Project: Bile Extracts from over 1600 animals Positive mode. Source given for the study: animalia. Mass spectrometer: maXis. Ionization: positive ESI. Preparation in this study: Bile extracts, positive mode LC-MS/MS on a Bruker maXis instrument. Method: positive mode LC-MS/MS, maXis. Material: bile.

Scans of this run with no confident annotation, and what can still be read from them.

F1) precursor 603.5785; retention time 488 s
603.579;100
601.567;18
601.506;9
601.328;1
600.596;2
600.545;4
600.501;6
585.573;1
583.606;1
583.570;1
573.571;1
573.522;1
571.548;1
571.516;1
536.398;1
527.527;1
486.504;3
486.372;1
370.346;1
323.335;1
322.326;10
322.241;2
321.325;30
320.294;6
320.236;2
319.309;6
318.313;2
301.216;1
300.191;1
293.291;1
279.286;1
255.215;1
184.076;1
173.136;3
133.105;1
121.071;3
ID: Tentative formulas, best first: C39H75N2O2+ (62% of fragment height). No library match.

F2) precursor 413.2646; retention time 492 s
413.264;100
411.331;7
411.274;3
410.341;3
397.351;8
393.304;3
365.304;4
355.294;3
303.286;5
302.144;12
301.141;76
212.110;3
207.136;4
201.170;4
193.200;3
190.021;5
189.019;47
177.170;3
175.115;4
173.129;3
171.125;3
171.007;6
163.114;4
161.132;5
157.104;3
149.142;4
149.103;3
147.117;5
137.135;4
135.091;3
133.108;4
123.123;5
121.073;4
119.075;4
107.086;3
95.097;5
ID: [M+Na]+ of C24H38O4; a weak lead is Dioctyl Phthalate, CCCCCCCCOC(=O)c1ccccc1C(=O)OCCCCCCCC or something close to it. Likely class: Benzene and substituted derivatives. Confidence 0.56.
Peaks: m/z 413.264 C24H38NaO4+ (precursor) | m/z 301.141 C16H22NaO4+ (C8H16 lost) | m/z 207.136 C11H20NaO2+ | m/z 161.132 C12H17+ | m/z 147.117 C11H15+ | m/z 107.086 C8H11+
Chance of each structure for C24H38O4 [M+Na]+: 0.56 Dioctyl Phthalate, CCCCCCCCOC(=O)c1ccccc1C(=O)OCCCCCCCC | 0.12 Diisooctyl phthalate, CC(C)CCCCCOC(=O)c1ccccc1C(=O)OCCCCCC(C)C | 0.05 2-O-(2-ethylhexyl) 1-O-octyl benzene-1,2-dicarboxylate, CCCCCCCCOC(=O)c1ccccc1C(=O)OCC(CC)CCCC | 0.27 something else

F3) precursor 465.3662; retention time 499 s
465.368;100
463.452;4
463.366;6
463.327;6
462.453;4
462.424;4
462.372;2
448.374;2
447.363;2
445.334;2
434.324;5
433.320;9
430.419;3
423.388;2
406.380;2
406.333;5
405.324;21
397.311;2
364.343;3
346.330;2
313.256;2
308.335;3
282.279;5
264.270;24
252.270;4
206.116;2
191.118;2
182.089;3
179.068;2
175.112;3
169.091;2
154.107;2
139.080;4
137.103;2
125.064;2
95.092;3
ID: Neutral losses: CH5N to 434.324. Tentative formulas, best first: C27H49N2O4+ (57% of fragment height). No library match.

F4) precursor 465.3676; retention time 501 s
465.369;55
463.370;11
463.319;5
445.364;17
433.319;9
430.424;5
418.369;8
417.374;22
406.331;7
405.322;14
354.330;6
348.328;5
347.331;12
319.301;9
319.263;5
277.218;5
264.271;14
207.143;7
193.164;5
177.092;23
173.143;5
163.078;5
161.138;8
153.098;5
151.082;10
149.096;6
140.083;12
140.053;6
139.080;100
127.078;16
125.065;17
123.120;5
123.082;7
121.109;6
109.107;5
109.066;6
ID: Neutral losses: HF to 445.364. Fragments with one fitting formula: 109.066 C7H9O+. No formula scored well. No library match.

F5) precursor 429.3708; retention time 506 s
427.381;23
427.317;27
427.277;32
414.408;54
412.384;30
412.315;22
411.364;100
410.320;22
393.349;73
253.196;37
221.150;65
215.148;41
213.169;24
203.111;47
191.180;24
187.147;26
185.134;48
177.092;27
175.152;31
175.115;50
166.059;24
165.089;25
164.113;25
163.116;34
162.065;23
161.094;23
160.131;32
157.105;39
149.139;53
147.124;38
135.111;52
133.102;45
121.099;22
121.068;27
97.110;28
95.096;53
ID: The ion is C29H49O2+. Some main peaks are unassigned, so the spectrum may be mixed.

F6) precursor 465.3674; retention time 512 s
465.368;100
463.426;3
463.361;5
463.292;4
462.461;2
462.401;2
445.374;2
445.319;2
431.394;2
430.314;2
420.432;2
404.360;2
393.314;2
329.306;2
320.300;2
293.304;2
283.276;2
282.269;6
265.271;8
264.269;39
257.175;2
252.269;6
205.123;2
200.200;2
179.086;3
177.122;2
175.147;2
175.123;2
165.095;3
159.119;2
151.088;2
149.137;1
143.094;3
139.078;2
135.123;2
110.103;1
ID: Tentative formulas, best first: C27H49N2O4+ (52% of fragment height). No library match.

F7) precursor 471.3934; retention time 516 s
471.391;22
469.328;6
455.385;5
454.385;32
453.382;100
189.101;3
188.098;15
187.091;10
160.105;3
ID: C30H51N2O2+; most likely C30H50N2O2 as [M+H]+. No structure assigned. Confidence 0.76.
Peaks: m/z 471.391 C30H51N2O2+ (precursor) | m/z 453.382 C30H49N2O+ (H2O lost)

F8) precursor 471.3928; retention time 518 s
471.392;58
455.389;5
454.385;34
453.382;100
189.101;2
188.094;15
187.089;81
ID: C30H51N2O2+; most likely C30H50N2O2 as [M+H]+. No structure assigned.
